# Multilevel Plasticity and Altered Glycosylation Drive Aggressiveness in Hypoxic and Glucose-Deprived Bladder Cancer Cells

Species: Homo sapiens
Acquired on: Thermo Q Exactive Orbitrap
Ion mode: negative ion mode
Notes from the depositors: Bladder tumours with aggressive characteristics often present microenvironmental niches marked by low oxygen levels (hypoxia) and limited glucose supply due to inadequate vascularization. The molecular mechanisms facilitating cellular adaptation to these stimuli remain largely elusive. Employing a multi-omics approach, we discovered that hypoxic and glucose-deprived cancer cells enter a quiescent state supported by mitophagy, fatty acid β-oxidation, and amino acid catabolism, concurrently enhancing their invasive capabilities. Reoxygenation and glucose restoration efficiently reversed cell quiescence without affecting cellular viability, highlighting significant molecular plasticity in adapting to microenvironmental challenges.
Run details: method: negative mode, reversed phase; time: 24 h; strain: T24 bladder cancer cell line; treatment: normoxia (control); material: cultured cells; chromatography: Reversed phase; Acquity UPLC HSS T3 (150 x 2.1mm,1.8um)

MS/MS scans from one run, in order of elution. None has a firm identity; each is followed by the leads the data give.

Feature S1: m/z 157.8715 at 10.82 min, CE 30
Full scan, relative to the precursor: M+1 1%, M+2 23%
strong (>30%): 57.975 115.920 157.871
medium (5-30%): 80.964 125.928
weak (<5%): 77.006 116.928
Likely inorganic or metal-containing ion.

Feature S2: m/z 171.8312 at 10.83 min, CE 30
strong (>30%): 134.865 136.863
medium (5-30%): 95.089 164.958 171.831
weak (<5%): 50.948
Likely inorganic or metal-containing ion. The spectrum may be mixed.

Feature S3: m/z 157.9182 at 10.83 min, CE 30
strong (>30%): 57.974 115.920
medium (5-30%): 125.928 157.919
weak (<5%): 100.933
Likely inorganic or metal-containing ion. The spectrum may be mixed.

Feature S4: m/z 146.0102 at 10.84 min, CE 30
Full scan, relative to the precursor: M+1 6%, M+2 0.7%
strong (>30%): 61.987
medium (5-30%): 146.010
Best ion formula, uncertain: C4H4NO5-. A better scan would help confirm this.

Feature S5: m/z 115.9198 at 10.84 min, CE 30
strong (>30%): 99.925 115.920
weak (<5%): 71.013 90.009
Likely inorganic or metal-containing ion.

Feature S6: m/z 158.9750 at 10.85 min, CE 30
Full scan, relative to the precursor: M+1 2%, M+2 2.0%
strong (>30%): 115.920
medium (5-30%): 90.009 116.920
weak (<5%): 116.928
Likely inorganic or metal-containing ion.

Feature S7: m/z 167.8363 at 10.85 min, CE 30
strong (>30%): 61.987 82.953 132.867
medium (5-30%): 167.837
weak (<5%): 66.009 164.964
Likely inorganic or metal-containing ion.

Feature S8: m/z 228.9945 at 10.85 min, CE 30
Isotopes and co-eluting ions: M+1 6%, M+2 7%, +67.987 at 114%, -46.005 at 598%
strong (>30%): 112.985 [C2F3O2-] 164.963
medium (5-30%): 68.994 [CF3-] 105.932 165.016 182.990
Best ion formula, uncertain: C4H3F6O4-. A better scan would help confirm this.

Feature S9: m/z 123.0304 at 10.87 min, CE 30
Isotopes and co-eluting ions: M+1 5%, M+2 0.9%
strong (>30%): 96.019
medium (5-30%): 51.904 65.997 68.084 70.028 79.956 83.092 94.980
Mass differences fit HCN to 96.019. Formula: undetermined. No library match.

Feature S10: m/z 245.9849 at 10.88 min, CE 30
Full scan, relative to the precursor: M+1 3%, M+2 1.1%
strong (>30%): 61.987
Likely inorganic or metal-containing ion.

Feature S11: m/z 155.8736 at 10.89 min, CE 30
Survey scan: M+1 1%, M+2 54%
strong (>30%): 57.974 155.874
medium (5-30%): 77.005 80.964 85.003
Likely inorganic or metal-containing ion. A better scan would help confirm this.

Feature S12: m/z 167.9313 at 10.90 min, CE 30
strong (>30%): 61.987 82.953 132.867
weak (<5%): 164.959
Likely inorganic or metal-containing ion. The spectrum may be mixed.

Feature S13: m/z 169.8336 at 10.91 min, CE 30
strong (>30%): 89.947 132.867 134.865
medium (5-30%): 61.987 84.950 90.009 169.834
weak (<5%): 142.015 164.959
Likely inorganic or metal-containing ion.

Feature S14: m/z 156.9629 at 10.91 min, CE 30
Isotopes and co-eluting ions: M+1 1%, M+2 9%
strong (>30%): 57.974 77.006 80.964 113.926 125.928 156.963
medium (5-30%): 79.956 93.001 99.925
Likely inorganic or metal-containing ion.

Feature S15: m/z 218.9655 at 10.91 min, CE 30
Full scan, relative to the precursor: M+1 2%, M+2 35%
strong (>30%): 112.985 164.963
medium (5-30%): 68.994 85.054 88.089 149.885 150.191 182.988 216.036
Composition C3H2ClF6O2-; not identified further. Another ion of the same compound would help confirm this.

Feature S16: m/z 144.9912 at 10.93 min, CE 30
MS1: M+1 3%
strong (>30%): 80.995 [C2F3-] 115.920
medium (5-30%): 66.009 94.004 144.991 [C3HF4O2- precursor]
weak (<5%): 74.892 90.009 93.961 107.060 118.015
Best ion formula, uncertain: C3HF4O2-. A better scan would help confirm this.
Possible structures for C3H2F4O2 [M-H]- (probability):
- Flupropanate, O=C(O)C(F)(F)C(F)F: 0.30
- 2,3,3,3-tetrafluoropropanoic acid, O=C(O)C(F)C(F)(F)F: 0.18
- none of these: 0.52

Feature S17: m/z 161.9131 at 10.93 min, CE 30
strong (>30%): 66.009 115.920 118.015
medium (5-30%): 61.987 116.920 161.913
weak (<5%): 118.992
Likely inorganic or metal-containing ion.

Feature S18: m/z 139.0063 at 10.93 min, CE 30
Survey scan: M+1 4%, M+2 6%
strong (>30%): 96.959 [HO4S-] 139.006 [C3H7O4S- precursor]
medium (5-30%): 97.930
C3H7O4S-; most likely C3H8O4S as [M-H]-. No structure assigned. A better scan would help confirm this.
Possible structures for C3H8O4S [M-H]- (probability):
- propan-2-yl hydrogen sulfate, CC(C)OS(=O)(=O)O: 0.17
- propyl hydrogen sulfate, CCCOS(=O)(=O)O: 0.15
- 2-hydroxypropane-1-sulfonic acid, CC(O)CS(=O)(=O)O: 0.04
- none of these: 0.64

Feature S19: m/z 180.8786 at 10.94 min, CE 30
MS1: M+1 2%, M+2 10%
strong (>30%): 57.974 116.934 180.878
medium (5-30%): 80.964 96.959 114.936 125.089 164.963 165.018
Likely inorganic or metal-containing ion.

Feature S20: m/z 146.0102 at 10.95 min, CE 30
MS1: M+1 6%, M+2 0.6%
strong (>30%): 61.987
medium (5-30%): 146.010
Best ion formula, uncertain: C4H4NO5-. A better scan would help confirm this.

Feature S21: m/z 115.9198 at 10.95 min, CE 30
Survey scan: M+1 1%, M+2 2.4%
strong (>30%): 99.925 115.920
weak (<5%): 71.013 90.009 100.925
Likely inorganic or metal-containing ion.

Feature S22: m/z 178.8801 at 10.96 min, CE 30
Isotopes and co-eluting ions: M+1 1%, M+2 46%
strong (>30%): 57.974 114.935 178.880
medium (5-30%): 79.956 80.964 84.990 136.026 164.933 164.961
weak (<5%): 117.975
Likely inorganic or metal-containing ion.

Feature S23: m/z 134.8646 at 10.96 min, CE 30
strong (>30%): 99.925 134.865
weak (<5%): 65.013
Likely inorganic or metal-containing ion. A better scan would help confirm this. The spectrum may be mixed.

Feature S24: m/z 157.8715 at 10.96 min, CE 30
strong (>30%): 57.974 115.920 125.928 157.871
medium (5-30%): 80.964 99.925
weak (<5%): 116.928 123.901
Likely inorganic or metal-containing ion. The spectrum may be mixed.

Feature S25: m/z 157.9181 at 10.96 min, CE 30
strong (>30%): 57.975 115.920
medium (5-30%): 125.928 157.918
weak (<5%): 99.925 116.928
Likely inorganic or metal-containing ion. The spectrum may be mixed.

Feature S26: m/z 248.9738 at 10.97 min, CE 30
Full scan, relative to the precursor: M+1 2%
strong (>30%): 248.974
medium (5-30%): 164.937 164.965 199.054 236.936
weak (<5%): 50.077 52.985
Likely inorganic or metal-containing ion.

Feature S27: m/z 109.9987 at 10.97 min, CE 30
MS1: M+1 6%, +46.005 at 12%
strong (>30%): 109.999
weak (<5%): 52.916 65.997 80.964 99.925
Likely inorganic or metal-containing ion.

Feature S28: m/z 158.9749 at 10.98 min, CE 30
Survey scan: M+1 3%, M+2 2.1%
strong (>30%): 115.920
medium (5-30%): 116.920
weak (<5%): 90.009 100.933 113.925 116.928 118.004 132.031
Likely inorganic or metal-containing ion.

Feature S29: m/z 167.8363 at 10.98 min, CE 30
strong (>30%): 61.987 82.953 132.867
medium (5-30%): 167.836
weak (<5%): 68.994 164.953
Likely inorganic or metal-containing ion.

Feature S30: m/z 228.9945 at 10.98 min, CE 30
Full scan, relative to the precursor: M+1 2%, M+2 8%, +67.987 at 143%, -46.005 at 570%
strong (>30%): 112.985 [C2F3O2-]
medium (5-30%): 145.881 164.963 166.938 195.205
Best ion formula, uncertain: C4H3F6O4-.

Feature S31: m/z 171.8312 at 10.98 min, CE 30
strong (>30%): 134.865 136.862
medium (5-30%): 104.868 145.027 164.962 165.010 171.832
Likely inorganic or metal-containing ion. The spectrum may be mixed.

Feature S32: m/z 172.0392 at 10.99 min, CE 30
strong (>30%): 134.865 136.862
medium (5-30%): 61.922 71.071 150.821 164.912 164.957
Likely inorganic or metal-containing ion. A better scan would help confirm this. The spectrum may be mixed.

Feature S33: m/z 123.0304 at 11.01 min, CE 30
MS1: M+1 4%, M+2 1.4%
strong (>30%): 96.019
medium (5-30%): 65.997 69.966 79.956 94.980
Mass differences fit HCN to 96.019. Formula: undetermined. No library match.

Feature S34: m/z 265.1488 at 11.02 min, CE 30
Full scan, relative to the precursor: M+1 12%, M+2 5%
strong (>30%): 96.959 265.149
Formula candidates: C12H25O4S- (score 0.30, explains 58%). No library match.
